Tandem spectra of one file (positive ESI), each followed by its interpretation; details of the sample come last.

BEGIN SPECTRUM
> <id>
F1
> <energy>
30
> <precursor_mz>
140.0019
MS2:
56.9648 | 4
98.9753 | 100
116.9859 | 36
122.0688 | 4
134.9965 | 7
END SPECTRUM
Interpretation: Likely inorganic or metal-containing ion. tR 49 s.

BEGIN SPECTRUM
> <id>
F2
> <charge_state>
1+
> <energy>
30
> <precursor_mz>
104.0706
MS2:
58.0652 | 20 C3H8N+ (CH2O2 lost)
69.0336 | 10 C4H5O+ (H2O + NH3 lost)
79.0542 | 54
86.0600 | 36 C4H8NO+ (H2O lost)
86.0964 | 17
87.0440 | 100 C4H7O2+ (NH3 lost)
87.0997 | 18
88.0475 | 11
95.0491 | 9
104.0707 | 41 C4H10NO2+ precursor
END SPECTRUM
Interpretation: Likely gamma-Aminobutyric acid, NCCCC(=O)O (C4H9NO2, [M+H]+). Likely class: Carboxylic acids and derivatives. tR 49 s.
Chance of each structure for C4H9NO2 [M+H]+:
gamma-Aminobutyric acid, NCCCC(=O)O, p=80%
not listed, p=20%

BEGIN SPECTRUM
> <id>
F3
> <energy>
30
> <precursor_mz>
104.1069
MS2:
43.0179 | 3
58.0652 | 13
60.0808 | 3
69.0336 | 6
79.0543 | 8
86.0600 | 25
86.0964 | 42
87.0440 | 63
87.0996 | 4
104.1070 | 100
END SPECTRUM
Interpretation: The ion is C5H14NO+. The spectrum may be mixed. tR 43 s.

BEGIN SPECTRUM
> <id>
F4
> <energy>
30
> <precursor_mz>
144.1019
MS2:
58.0652 | 1 C3H8N+ (C4H6O2 lost)
72.0807 | 1 C4H10N+ (C3H4O2 lost)
84.0807 | 1 C5H10N+ (C2H4O2 lost)
98.0599 | 1 C5H8NO+ (C2H6O lost)
99.0440 | 1 C5H7O2+ (C2H7N lost)
119.0190 | 1
121.0075 | 3
139.0182 | 1
144.1018 | 100 C7H14NO2+ precursor
END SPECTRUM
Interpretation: The ion is C7H14NO2+. tR 50 s.

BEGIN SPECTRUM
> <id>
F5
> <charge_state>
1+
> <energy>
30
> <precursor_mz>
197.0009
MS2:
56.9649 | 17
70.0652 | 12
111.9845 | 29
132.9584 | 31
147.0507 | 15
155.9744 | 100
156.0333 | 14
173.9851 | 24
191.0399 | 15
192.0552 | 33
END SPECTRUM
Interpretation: Likely metal adduct ion. tR 48 s.

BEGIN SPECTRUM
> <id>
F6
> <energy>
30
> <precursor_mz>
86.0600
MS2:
41.0386 | 14 C3H5+ (CH3NO lost)
42.0339 | 6 C2H4N+ (C2H4O lost)
43.0542 | 10 C3H7+ (HNCO lost)
44.0495 | 58 C2H6N+ (C2H2O lost)
69.0335 | 47 C4H5O+ (NH3 lost)
69.0699 | 100
86.0601 | 73 C4H8NO+ precursor
END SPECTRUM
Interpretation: Ion C4H8NO+, likely [M+H]+ of C4H7NO; structure open. The spectrum may be mixed. tR 44 s.

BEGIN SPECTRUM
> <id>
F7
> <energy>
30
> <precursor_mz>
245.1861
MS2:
69.0698 | 4
84.0807 | 9 C5H10N+ (C7H15NO3 lost)
86.0964 | 100 C5H12N+ (C7H13NO3 lost)
132.1017 | 3
173.0291 | 3
199.0452 | 5
217.0556 | 3
245.1863 | 6 C12H25N2O3+ precursor
END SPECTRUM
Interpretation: [M+H]+ of C12H24N2O3; probably H-Ile-Leu-OH, CCC(C)C(N)C(=O)NC(CC(C)C)C(=O)O or a near isomer. Likely class: Carboxylic acids and derivatives. The spectrum may be mixed. tR 44 s.
Chance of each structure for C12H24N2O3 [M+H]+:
Leucylleucine, CC(C)CC(N)C(=O)NC(CC(C)C)C(=O)O, p=30%
H-Leu-Ile-OH, CCC(C)C(NC(=O)C(N)CC(C)C)C(=O)O, p=5%
H-Ile-Leu-OH, CCC(C)C(N)C(=O)NC(CC(C)C)C(=O)O, p=4%
Isoleucylisoleucine, CCC(C)C(N)C(=O)NC(C(=O)O)C(C)CC, p=3%
not listed, p=58%

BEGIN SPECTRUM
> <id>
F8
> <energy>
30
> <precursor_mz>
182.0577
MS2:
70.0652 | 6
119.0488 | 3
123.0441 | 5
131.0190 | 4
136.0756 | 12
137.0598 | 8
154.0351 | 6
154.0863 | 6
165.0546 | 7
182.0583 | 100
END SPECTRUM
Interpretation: The ion is C7H13KNO2+. This ion alone may not settle the call. tR 45 s.

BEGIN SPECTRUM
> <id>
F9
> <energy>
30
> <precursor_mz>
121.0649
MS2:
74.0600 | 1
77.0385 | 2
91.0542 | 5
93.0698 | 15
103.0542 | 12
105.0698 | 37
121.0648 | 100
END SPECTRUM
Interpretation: The ion is C8H9O+. tR 45 s.

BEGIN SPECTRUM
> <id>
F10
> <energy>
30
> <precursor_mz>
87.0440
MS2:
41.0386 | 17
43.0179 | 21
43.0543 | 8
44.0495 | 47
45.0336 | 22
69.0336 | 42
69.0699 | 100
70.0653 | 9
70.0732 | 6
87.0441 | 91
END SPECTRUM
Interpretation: Ion C4H7O2+, likely [M+H]+ of C4H6O2; structure open. tR 48 s.

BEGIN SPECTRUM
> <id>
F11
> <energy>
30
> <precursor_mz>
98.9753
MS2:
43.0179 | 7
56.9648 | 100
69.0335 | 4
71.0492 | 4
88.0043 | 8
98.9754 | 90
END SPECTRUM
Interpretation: Neutral losses: C2H2O to 56.9648. No formula scored well. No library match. The spectrum may be mixed. tR 48 s.

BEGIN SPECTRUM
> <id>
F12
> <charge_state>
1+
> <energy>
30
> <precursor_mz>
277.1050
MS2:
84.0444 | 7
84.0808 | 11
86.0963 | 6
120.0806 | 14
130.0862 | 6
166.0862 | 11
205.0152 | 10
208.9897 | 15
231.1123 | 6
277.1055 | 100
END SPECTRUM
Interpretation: Fragments with one fitting formula: 130.0862 C6H12NO2+, 120.0806 C8H10N+, 86.0963 C5H12N+, 84.0808 C5H10N+, 84.0444 C4H6NO+. Often a marker: 120.0806 (phenylalanine immonium), 86.0963 (leucine or isoleucine immonium), 84.0808 (lysine or pipecolate immonium); isomers are possible. No formula scored well. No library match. tR 49 s.

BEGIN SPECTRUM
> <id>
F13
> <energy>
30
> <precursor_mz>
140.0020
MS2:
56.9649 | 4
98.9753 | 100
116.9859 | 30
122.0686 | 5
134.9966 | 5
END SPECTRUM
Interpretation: Likely inorganic or metal-containing ion. tR 42 s.

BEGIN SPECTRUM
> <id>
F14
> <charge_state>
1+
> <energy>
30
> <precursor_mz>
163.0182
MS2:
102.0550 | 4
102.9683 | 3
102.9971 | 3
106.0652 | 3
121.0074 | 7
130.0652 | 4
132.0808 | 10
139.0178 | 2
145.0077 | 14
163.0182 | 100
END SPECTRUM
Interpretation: Neutral losses: H2O to 145.0077, C2H2O to 121.0074, C2H4O2 to 102.9971. No formula scored well. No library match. tR 51 s.

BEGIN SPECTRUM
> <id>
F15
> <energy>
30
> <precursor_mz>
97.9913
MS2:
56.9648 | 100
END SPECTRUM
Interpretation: Likely inorganic or metal-containing ion. tR 44 s.

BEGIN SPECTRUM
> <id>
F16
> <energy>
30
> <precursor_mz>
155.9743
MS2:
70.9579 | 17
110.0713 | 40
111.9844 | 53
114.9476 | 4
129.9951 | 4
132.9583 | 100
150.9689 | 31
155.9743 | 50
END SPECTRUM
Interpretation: Likely inorganic or metal-containing ion. tR 47 s.

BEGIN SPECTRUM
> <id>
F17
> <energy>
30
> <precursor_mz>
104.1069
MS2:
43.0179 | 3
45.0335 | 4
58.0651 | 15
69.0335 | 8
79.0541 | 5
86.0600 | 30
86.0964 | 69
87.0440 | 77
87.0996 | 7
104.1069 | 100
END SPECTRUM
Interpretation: The ion is C5H14NO+. The spectrum may be mixed. tR 50 s.

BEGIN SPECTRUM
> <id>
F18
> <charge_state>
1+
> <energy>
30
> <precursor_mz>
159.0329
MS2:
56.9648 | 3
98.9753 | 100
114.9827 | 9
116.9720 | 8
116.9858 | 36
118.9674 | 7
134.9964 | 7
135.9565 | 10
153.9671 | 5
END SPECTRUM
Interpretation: Likely inorganic or metal-containing ion. The spectrum may be mixed. tR 43 s.

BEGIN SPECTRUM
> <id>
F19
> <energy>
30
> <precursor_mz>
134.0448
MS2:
46.0288 | 18 CH4NO+ (C3H4O3 lost)
70.0652 | 36
74.0237 | 100 C2H4NO2+ (C2H4O2 lost)
86.0965 | 40
87.0997 | 81
88.0393 | 87 C3H6NO2+ (CH2O2 lost)
110.0712 | 13
116.0343 | 26 C4H6NO3+ (H2O lost)
116.0706 | 33
134.0450 | 28 C4H8NO4+ precursor
END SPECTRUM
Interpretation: Likely Aspartic acid, NC(CC(=O)O)C(=O)O (C4H7NO4, [M+H]+). tR 48 s.
Chance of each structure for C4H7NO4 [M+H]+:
Aspartic acid, NC(CC(=O)O)C(=O)O, p=77%
not listed, p=23%

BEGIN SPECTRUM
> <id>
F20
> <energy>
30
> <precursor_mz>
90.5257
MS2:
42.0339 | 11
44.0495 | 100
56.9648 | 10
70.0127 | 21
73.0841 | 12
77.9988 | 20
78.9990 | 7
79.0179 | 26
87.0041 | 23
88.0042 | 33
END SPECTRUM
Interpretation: No formula scored well. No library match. The spectrum may be mixed. tR 50 s.

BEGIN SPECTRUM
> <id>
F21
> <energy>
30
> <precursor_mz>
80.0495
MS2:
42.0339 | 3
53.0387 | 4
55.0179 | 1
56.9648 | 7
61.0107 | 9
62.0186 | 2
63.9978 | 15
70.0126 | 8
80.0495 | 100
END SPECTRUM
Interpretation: Neutral losses: HCN to 53.0387. Fragments with one fitting formula: 53.0387 C4H5+. No formula scored well. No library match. tR 42 s.

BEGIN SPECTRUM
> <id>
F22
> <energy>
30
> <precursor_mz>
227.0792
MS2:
70.0652 | 11 C4H8N+ (C7H4NNaO2 lost)
84.0444 | 7 C4H6NO+ (C7H6NNaO lost)
86.0965 | 7
96.0056 | 23 C2H3NNaO2+ (C9H9N lost)
116.0706 | 16 C5H10NO2+ (C6H2NNa lost)
160.9895 | 6
182.0579 | 17 C10H9NNaO+ (CH3NO lost)
209.1286 | 20
210.0528 | 22 C11H9NNaO2+ (NH3 lost)
227.0792 | 100 C11H12N2NaO2+ precursor
END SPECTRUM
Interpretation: Tentatively Tryptophan, NC(Cc1c[nH]c2ccccc12)C(=O)O or a related isomer (C11H12N2O2, [M+Na]+). tR 50 s.
Chance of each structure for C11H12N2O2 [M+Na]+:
Tryptophan, NC(Cc1c[nH]c2ccccc12)C(=O)O, p=34%
Isotryptophan, NC(Cc1cc2ccccc2[nH]1)C(=O)O, p=3%
not listed, p=63%

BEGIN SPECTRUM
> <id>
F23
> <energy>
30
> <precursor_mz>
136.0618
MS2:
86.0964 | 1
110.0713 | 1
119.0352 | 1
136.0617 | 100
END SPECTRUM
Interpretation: Tentative composition C5H6N5+. tR 46 s.

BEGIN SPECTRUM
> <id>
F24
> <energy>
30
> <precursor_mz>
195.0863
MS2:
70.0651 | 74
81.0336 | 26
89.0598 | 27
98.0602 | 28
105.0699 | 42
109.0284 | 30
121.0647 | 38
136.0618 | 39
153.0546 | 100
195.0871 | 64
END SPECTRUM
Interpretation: Fragments with one fitting formula: 136.0618 C5H6N5+, 98.0602 C5H8NO+, 89.0598 C4H9O2+, 70.0651 C4H8N+. Often a marker: 136.0618 (protonated adenine), 89.0598 (polyethylene glycol unit), 70.0651 (proline immonium); isomers are possible. No formula scored well. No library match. tR 51 s.

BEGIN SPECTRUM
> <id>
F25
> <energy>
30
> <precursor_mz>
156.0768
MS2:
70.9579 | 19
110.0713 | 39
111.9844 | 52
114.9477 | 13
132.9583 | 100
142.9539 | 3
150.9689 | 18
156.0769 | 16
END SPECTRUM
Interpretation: Likely inorganic or metal-containing ion. This scan alone may not settle the call. The spectrum may be mixed. tR 48 s.

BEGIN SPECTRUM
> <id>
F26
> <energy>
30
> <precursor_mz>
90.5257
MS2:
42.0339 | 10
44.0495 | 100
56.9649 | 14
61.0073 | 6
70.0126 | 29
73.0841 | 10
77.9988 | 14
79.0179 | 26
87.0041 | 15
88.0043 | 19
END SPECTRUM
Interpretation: No formula scored well. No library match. The spectrum may be mixed. tR 43 s.

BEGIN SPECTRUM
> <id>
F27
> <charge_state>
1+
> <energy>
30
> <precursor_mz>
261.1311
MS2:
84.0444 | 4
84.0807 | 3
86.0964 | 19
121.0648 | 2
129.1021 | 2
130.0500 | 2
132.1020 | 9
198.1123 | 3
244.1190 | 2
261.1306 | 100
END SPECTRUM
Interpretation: Fragments with one fitting formula: 132.1020 C6H14NO2+, 129.1021 C6H13N2O+, 121.0648 C8H9O+, 86.0964 C5H12N+, 84.0807 C5H10N+, 84.0444 C4H6NO+. Often a marker: 86.0964 (leucine or isoleucine immonium), 84.0807 (lysine or pipecolate immonium), 84.0444 (glutamate or glutamine fragment); isomers are possible. No formula scored well. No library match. The spectrum may be mixed. tR 49 s.

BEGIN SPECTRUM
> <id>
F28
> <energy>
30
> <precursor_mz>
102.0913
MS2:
43.0179 | 15 C2H3O+ (C3H9N lost)
56.0495 | 15 C3H6N+ (C2H6O lost)
57.0699 | 8 C4H9+ (CH3NO lost)
58.0651 | 16 C3H8N+ (C2H4O lost)
60.0444 | 36 C2H6NO+ (C3H6 lost)
79.0178 | 8
84.0807 | 44 C5H10N+ (H2O lost)
85.0648 | 8 C5H9O+ (NH3 lost)
86.0964 | 89
102.0913 | 100 C5H12NO+ precursor
END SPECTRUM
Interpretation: The ion is C5H12NO+. tR 49 s.

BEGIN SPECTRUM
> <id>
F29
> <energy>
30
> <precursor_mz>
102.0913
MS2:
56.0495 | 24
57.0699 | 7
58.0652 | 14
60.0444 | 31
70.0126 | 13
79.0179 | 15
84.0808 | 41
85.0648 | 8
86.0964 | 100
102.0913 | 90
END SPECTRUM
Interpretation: The ion is C5H12NO+. tR 42 s.

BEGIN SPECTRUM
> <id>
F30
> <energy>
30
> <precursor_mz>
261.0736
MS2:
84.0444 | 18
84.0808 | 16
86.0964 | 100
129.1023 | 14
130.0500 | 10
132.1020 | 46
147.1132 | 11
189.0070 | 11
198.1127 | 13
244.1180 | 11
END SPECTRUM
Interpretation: Fragments with one fitting formula: 132.1020 C6H14NO2+, 130.0500 C5H8NO3+, 129.1023 C6H13N2O+, 86.0964 C5H12N+, 84.0808 C5H10N+, 84.0444 C4H6NO+. Often a marker: 86.0964 (leucine or isoleucine immonium), 84.0808 (lysine or pipecolate immonium), 84.0444 (glutamate or glutamine fragment); isomers are possible. No formula scored well. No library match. The spectrum may be mixed. tR 48 s.

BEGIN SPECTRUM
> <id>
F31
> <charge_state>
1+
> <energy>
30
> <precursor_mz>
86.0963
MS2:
41.0386 | 1 C3H5+ (C2H7N lost)
43.0542 | 1 C3H7+ (C2H5N lost)
44.0495 | 5 C2H6N+ (C3H6 lost)
45.0335 | 1
69.0335 | 5
69.0699 | 11 C5H9+ (NH3 lost)
86.0963 | 100 C5H12N+ precursor
END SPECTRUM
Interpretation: Ion C5H12N+, likely [M+H]+ of C5H11N; structure open. tR 46 s.
Chance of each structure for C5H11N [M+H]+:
3-methylbutan-1-imine, CC(C)CC=N, p=14%
Piperidine, C1CCNCC1, p=7%
2-Methylpyrrolidine, CC1CCCN1, p=4%
not listed, p=75%

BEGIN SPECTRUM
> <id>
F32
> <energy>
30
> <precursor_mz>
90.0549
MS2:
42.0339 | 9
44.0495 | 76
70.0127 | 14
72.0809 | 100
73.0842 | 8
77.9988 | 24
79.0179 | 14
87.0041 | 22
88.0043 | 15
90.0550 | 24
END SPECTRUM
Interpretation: The ion is C3H8NO2+. Some main peaks are unassigned, so the spectrum may be mixed. The spectrum may be mixed. tR 47 s.

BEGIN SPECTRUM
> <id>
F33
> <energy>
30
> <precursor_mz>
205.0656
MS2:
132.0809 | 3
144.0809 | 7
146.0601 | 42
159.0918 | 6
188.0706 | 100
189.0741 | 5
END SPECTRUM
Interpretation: Fragments with one fitting formula: 159.0918 C10H11N2+, 144.0809 C10H10N+. No formula scored well. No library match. The spectrum may be mixed. tR 51 s.

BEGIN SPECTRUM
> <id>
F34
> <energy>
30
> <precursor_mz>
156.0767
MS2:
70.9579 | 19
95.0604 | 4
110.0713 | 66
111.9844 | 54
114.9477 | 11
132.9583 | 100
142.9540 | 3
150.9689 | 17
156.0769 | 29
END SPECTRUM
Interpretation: Likely inorganic or metal-containing ion. This scan alone may not settle the call. The spectrum may be mixed. tR 42 s.

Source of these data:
Organism or sample type: Medicago sativa (alfalfa silage)
Instrument: Thermo Orbitrap Exploris 120
Material: alfalfa silage
Method: positive mode
Treatment: no inoculation (water spray control)
This injection: chromatography: Reversed phase; Phenomenex Kinetex HILIC (50 x 2.1 mm, 2.6 μm); factor: No inoculation
Title: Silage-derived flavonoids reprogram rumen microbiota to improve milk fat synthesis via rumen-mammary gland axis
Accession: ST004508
